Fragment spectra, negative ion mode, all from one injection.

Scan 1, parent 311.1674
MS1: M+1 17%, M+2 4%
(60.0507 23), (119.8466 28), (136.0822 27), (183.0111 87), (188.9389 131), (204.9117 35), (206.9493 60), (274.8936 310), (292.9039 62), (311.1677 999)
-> Likely formula C17H28O3S ([M-H]-, ion C17H27O3S-). RT = 18.2 min CE 35.

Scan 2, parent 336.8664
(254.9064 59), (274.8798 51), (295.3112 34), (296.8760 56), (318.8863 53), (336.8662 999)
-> Reads as inorganic or metal-containing ion. RT = 18.3 min CE 35.

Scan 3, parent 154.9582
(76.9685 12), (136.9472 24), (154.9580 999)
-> Reads as inorganic or metal-containing ion. This scan alone may not settle the call. RT = 18.3 min CE 35.

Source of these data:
Species: Mus musculus
Mass spectrometer: Thermo Q Exactive Orbitrap
Material: placenta
Method: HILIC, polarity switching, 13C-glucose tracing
Genotype: Akita (diabetic dam)
Run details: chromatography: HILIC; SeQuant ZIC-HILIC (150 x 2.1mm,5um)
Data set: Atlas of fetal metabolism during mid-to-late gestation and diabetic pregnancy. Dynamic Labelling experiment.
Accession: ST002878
